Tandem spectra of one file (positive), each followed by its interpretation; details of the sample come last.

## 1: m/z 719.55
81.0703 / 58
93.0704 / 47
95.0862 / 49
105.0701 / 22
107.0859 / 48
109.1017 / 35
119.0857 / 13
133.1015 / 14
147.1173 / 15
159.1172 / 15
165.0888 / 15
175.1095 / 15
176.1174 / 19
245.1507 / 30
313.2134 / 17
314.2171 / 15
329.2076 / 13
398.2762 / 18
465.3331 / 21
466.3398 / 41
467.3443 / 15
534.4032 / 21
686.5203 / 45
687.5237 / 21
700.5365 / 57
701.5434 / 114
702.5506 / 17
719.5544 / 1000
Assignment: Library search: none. No confident formula. By mass alone: 159.1172 C12H15+, 147.1173 C11H15+, 133.1015 C10H13+, 119.0857 C9H11+, 109.1017 C8H13+, 107.0859 C8H11+, 105.0701 C8H9+, 95.0862 C7H11+, 93.0704 C7H9+, 81.0703 C6H9+. Elutes at 7.9 min.

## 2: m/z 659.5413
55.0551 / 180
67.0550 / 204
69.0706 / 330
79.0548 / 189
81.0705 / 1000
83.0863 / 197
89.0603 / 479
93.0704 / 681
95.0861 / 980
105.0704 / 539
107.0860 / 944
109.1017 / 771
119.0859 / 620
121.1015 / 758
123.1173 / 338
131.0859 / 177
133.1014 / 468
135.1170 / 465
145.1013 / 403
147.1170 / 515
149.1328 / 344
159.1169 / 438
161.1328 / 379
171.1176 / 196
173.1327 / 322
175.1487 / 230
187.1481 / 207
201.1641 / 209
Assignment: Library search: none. No confident formula. By mass alone: 173.1327 C13H17+, 171.1176 C13H15+, 161.1328 C12H17+, 159.1169 C12H15+, 149.1328 C11H17+, 147.1170 C11H15+, 145.1013 C11H13+, 135.1170 C10H15+, 133.1014 C10H13+, 131.0859 C10H11+, 123.1173 C9H15+, 119.0859 C9H11+, 109.1017 C8H13+, 107.0860 C8H11+, 105.0704 C8H9+, 95.0861 C7H11+, 93.0704 C7H9+, 89.0603 C4H9O2+, 81.0705 C6H9+, 79.0548 C6H7+. Possible markers: 89.0603 (polyethylene glycol unit). Elutes at 8.0 min.

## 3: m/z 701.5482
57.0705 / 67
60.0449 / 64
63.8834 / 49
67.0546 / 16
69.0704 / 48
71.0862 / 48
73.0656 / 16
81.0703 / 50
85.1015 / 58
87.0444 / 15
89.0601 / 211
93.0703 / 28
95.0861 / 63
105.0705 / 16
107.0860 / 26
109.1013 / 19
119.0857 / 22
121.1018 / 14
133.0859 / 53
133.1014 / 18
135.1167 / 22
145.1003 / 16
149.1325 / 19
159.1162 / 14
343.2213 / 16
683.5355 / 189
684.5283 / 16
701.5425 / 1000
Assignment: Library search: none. No confident formula. By mass alone: 149.1325 C11H17+, 135.1167 C10H15+, 133.1014 C10H13+, 133.0859 C6H13O3+, 119.0857 C9H11+, 109.1013 C8H13+, 107.0860 C8H11+, 105.0705 C8H9+, 95.0861 C7H11+, 93.0703 C7H9+, 89.0601 C4H9O2+, 87.0444 C4H7O2+, 85.1015 C6H13+, 81.0703 C6H9+, 71.0862 C5H11+, 69.0704 C5H9+, 67.0546 C5H7+, 60.0449 C2H6NO+. Possible markers: 133.0859 (polyethylene glycol unit), 89.0601 (polyethylene glycol unit). Elutes at 8.0 min.

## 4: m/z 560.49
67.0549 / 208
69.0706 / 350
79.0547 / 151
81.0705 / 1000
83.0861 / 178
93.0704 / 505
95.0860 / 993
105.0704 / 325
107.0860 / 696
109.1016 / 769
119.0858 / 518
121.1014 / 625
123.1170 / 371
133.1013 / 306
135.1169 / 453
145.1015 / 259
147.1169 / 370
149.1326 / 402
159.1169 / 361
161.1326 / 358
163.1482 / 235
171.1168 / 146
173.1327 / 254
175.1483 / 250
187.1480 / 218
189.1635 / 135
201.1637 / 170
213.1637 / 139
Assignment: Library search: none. No confident formula. By mass alone: 173.1327 C13H17+, 171.1168 C13H15+, 163.1482 C12H19+, 161.1326 C12H17+, 159.1169 C12H15+, 149.1326 C11H17+, 147.1169 C11H15+, 145.1015 C11H13+, 135.1169 C10H15+, 133.1013 C10H13+, 123.1170 C9H15+, 119.0858 C9H11+, 109.1016 C8H13+, 107.0860 C8H11+, 105.0704 C8H9+, 95.0860 C7H11+, 93.0704 C7H9+, 83.0861 C6H11+, 81.0705 C6H9+, 79.0547 C6H7+. Elutes at 8.2 min.

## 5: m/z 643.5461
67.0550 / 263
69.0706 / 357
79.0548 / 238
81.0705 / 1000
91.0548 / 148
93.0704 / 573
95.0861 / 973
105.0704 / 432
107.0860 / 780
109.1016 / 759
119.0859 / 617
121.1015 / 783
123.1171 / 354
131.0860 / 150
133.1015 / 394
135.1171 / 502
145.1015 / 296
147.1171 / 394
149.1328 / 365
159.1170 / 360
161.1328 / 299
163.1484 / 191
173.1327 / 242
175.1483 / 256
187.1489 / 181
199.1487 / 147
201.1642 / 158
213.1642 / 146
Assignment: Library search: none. No confident formula. By mass alone: 173.1327 C13H17+, 163.1484 C12H19+, 161.1328 C12H17+, 159.1170 C12H15+, 149.1328 C11H17+, 147.1171 C11H15+, 145.1015 C11H13+, 135.1171 C10H15+, 133.1015 C10H13+, 131.0860 C10H11+, 123.1171 C9H15+, 119.0859 C9H11+, 109.1016 C8H13+, 107.0860 C8H11+, 105.0704 C8H9+, 95.0861 C7H11+, 93.0704 C7H9+, 91.0548 C7H7+, 79.0548 C6H7+. Elutes at 8.2 min.

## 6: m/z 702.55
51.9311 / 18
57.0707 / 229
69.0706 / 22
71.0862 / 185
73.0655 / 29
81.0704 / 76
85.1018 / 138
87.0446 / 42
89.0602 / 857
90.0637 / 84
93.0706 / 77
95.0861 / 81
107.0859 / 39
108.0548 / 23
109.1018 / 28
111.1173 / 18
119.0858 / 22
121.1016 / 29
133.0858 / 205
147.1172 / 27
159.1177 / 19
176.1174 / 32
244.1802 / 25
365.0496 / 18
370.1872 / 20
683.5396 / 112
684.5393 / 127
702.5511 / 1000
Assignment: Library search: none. No confident formula. By mass alone: 133.0858 C6H13O3+, 95.0861 C7H11+, 89.0602 C4H9O2+, 85.1018 C6H13+, 81.0704 C6H9+. Possible markers: 133.0858 (polyethylene glycol unit), 89.0602 (polyethylene glycol unit). Elutes at 8.2 min.

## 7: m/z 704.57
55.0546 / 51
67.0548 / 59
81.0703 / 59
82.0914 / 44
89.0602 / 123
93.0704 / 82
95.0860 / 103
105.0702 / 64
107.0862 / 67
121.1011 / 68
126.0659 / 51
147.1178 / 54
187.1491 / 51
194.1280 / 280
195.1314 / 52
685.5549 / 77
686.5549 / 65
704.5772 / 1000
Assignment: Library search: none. No confident formula. By mass alone: 107.0862 C8H11+, 105.0702 C8H9+, 95.0860 C7H11+, 93.0704 C7H9+, 89.0602 C4H9O2+, 81.0703 C6H9+, 67.0548 C5H7+, 55.0546 C4H7+. Possible markers: 89.0602 (polyethylene glycol unit). Elutes at 8.4 min.

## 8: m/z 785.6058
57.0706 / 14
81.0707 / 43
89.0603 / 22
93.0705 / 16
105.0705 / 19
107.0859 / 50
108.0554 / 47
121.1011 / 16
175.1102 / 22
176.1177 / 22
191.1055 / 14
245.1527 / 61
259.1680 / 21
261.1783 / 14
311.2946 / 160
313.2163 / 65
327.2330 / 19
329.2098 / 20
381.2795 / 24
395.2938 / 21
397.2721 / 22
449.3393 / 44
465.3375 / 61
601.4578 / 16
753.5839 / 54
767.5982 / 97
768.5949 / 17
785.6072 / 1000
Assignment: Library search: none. No confident formula. By mass alone: 108.0554 C5H6N3+, 107.0859 C8H11+, 105.0705 C8H9+, 93.0705 C7H9+, 89.0603 C4H9O2+. Elutes at 8.5 min.

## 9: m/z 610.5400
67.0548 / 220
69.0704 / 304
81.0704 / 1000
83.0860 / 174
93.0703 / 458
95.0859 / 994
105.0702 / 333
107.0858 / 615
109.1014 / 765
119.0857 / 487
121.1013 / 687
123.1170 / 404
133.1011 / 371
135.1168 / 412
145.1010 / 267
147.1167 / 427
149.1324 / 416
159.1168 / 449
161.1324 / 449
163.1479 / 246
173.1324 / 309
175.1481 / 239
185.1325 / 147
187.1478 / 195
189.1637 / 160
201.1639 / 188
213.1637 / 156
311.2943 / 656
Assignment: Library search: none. No confident formula. By mass alone: 173.1324 C13H17+, 161.1324 C12H17+, 159.1168 C12H15+, 149.1324 C11H17+, 147.1167 C11H15+, 135.1168 C10H15+, 133.1011 C10H13+, 123.1170 C9H15+, 119.0857 C9H11+, 109.1014 C8H13+, 107.0858 C8H11+, 105.0702 C8H9+, 95.0859 C7H11+, 93.0703 C7H9+, 83.0860 C6H11+, 81.0704 C6H9+, 69.0704 C5H9+, 67.0548 C5H7+. Elutes at 8.7 min.

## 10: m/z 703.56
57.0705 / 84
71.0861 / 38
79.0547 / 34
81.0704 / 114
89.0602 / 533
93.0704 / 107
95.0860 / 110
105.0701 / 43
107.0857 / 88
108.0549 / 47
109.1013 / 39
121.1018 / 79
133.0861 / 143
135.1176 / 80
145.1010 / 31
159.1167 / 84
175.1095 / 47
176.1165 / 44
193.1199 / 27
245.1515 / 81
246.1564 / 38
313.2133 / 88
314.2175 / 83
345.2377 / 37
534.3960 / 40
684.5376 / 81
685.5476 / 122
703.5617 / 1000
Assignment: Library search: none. No confident formula. By mass alone: 159.1167 C12H15+, 133.0861 C6H13O3+, 109.1013 C8H13+, 107.0857 C8H11+, 105.0701 C8H9+, 95.0860 C7H11+, 93.0704 C7H9+, 89.0602 C4H9O2+, 81.0704 C6H9+, 79.0547 C6H7+, 71.0861 C5H11+. Possible markers: 133.0861 (polyethylene glycol unit), 89.0602 (polyethylene glycol unit). Elutes at 8.7 min.

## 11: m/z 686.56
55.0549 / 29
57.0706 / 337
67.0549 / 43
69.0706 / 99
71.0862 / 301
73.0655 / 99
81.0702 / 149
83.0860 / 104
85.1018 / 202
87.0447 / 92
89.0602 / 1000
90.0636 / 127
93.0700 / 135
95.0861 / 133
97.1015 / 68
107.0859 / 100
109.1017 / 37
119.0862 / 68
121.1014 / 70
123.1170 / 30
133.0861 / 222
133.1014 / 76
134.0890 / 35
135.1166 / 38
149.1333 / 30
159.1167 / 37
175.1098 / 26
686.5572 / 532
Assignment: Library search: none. No confident formula. By mass alone: 133.1014 C10H13+, 133.0861 C6H13O3+, 119.0862 C9H11+, 107.0859 C8H11+, 97.1015 C7H13+, 95.0861 C7H11+, 93.0700 C7H9+, 89.0602 C4H9O2+, 87.0447 C4H7O2+, 85.1018 C6H13+, 83.0860 C6H11+, 81.0702 C6H9+. Possible markers: 133.0861 (polyethylene glycol unit), 89.0602 (polyethylene glycol unit). Elutes at 8.7 min.

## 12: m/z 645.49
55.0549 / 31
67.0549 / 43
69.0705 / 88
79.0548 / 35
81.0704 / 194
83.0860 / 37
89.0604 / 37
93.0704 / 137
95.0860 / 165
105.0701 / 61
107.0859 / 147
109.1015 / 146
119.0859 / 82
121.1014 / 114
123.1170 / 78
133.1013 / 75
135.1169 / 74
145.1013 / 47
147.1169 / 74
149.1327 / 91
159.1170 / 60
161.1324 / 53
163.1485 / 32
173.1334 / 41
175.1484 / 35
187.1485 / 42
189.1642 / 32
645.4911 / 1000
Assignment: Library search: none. No confident formula. By mass alone: 163.1485 C12H19+, 161.1324 C12H17+, 159.1170 C12H15+, 149.1327 C11H17+, 147.1169 C11H15+, 145.1013 C11H13+, 135.1169 C10H15+, 133.1013 C10H13+, 123.1170 C9H15+, 119.0859 C9H11+, 109.1015 C8H13+, 107.0859 C8H11+, 105.0701 C8H9+, 95.0860 C7H11+, 93.0704 C7H9+, 83.0860 C6H11+, 81.0704 C6H9+, 79.0548 C6H7+, 69.0705 C5H9+. Elutes at 8.8 min.

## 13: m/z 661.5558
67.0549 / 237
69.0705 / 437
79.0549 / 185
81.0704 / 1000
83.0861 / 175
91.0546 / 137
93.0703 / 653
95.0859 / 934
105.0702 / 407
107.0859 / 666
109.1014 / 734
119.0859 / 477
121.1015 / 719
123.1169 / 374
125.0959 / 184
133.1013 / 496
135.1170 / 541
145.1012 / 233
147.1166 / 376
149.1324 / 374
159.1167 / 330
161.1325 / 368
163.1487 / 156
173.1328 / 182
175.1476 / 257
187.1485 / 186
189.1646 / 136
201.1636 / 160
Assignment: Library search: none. No confident formula. By mass alone: 173.1328 C13H17+, 163.1487 C12H19+, 161.1325 C12H17+, 159.1167 C12H15+, 149.1324 C11H17+, 145.1012 C11H13+, 135.1170 C10H15+, 133.1013 C10H13+, 125.0959 C8H13O+, 123.1169 C9H15+, 119.0859 C9H11+, 109.1014 C8H13+, 107.0859 C8H11+, 105.0702 C8H9+, 95.0859 C7H11+, 93.0703 C7H9+, 91.0546 C7H7+, 83.0861 C6H11+, 81.0704 C6H9+. Elutes at 8.8 min.

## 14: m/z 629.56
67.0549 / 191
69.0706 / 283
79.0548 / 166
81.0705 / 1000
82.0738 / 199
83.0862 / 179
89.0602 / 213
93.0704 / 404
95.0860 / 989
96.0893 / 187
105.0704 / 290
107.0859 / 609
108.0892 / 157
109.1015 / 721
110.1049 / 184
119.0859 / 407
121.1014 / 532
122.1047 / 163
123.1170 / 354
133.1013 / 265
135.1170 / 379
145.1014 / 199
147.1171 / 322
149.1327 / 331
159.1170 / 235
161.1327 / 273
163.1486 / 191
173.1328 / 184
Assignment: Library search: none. No confident formula. By mass alone: 173.1328 C13H17+, 163.1486 C12H19+, 161.1327 C12H17+, 159.1170 C12H15+, 149.1327 C11H17+, 147.1171 C11H15+, 145.1014 C11H13+, 135.1170 C10H15+, 133.1013 C10H13+, 123.1170 C9H15+, 119.0859 C9H11+, 109.1015 C8H13+, 107.0859 C8H11+, 105.0704 C8H9+, 95.0860 C7H11+, 93.0704 C7H9+, 89.0602 C4H9O2+, 81.0705 C6H9+, 79.0548 C6H7+. Possible markers: 89.0602 (polyethylene glycol unit). Elutes at 8.8 min.

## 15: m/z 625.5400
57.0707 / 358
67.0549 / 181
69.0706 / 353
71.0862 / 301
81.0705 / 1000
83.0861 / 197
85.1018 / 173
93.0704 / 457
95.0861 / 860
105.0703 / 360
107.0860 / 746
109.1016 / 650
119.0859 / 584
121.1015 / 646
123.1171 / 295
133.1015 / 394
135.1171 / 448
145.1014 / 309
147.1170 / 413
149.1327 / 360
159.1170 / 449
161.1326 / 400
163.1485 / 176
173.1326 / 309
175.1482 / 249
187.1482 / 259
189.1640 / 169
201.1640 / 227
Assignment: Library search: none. No confident formula. By mass alone: 173.1326 C13H17+, 163.1485 C12H19+, 161.1326 C12H17+, 159.1170 C12H15+, 149.1327 C11H17+, 147.1170 C11H15+, 145.1014 C11H13+, 135.1171 C10H15+, 133.1015 C10H13+, 123.1171 C9H15+, 119.0859 C9H11+, 109.1016 C8H13+, 107.0860 C8H11+, 105.0703 C8H9+, 95.0861 C7H11+, 93.0704 C7H9+, 85.1018 C6H13+, 83.0861 C6H11+, 81.0705 C6H9+. Elutes at 8.9 min.

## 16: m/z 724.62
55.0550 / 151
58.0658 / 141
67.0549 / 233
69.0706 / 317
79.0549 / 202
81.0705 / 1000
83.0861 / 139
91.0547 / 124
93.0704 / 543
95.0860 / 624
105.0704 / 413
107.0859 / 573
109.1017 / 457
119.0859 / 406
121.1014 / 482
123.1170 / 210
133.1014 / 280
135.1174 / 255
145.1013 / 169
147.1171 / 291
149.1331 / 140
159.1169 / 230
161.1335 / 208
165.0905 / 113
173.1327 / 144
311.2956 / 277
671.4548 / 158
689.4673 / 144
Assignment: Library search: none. No confident formula. By mass alone: 173.1327 C13H17+, 159.1169 C12H15+, 149.1331 C11H17+, 147.1171 C11H15+, 145.1013 C11H13+, 135.1174 C10H15+, 133.1014 C10H13+, 123.1170 C9H15+, 119.0859 C9H11+, 109.1017 C8H13+, 107.0859 C8H11+, 105.0704 C8H9+, 95.0860 C7H11+, 93.0704 C7H9+, 91.0547 C7H7+, 83.0861 C6H11+, 81.0705 C6H9+, 79.0549 C6H7+. Elutes at 8.9 min.

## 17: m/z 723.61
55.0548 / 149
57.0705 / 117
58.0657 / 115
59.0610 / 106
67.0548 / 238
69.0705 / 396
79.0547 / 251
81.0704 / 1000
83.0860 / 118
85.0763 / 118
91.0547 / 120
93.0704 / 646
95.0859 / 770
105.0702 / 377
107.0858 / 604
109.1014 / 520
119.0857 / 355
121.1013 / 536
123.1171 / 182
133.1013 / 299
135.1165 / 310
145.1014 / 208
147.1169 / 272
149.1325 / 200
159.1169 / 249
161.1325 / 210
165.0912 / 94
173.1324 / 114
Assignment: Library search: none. No confident formula. By mass alone: 173.1324 C13H17+, 161.1325 C12H17+, 159.1169 C12H15+, 149.1325 C11H17+, 147.1169 C11H15+, 145.1014 C11H13+, 133.1013 C10H13+, 123.1171 C9H15+, 119.0857 C9H11+, 109.1014 C8H13+, 107.0858 C8H11+, 105.0702 C8H9+, 95.0859 C7H11+, 93.0704 C7H9+, 91.0547 C7H7+, 85.0763 C4H9N2+, 83.0860 C6H11+, 81.0704 C6H9+, 79.0547 C6H7+, 69.0705 C5H9+, 67.0548 C5H7+, 59.0610 C2H7N2+, 58.0657 C3H8N+. Elutes at 8.9 min.

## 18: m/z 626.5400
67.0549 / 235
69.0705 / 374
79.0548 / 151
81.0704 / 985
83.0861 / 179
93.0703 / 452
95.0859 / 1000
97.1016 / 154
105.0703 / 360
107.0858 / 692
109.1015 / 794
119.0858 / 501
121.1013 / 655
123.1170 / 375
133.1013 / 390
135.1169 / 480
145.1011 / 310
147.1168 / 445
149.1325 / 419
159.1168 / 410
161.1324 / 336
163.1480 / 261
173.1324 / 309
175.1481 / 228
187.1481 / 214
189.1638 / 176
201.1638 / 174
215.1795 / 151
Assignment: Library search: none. No confident formula. By mass alone: 173.1324 C13H17+, 163.1480 C12H19+, 161.1324 C12H17+, 159.1168 C12H15+, 149.1325 C11H17+, 147.1168 C11H15+, 145.1011 C11H13+, 135.1169 C10H15+, 133.1013 C10H13+, 123.1170 C9H15+, 119.0858 C9H11+, 109.1015 C8H13+, 107.0858 C8H11+, 105.0703 C8H9+, 97.1016 C7H13+, 95.0859 C7H11+, 93.0703 C7H9+, 83.0861 C6H11+, 81.0704 C6H9+, 79.0548 C6H7+. Elutes at 8.9 min.

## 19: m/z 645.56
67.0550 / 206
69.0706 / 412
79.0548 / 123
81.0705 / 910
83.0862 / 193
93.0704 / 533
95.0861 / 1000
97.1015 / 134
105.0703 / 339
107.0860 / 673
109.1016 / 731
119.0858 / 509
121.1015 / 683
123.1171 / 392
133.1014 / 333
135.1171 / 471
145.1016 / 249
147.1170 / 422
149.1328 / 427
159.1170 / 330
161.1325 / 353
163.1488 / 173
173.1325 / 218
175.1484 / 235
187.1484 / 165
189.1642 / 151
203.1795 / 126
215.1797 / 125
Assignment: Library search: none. No confident formula. By mass alone: 173.1325 C13H17+, 163.1488 C12H19+, 161.1325 C12H17+, 159.1170 C12H15+, 149.1328 C11H17+, 147.1170 C11H15+, 145.1016 C11H13+, 135.1171 C10H15+, 133.1014 C10H13+, 123.1171 C9H15+, 119.0858 C9H11+, 109.1016 C8H13+, 107.0860 C8H11+, 105.0703 C8H9+, 97.1015 C7H13+, 95.0861 C7H11+, 93.0704 C7H9+, 83.0862 C6H11+, 81.0705 C6H9+, 79.0548 C6H7+. Elutes at 8.9 min.

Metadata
Organism or sample type: Euphorbiaceae
Acquired on: Q-Exactive Plus
Preparation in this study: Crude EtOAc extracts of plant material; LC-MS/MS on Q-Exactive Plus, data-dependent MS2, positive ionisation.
Sample metadata: material: plant crude extract; extract: ethyl acetate; setting: New Caledonia; method: Q-Exactive Plus, ddMS2, positive mode
Dataset: New Caledonian Euphorbiaceae part2
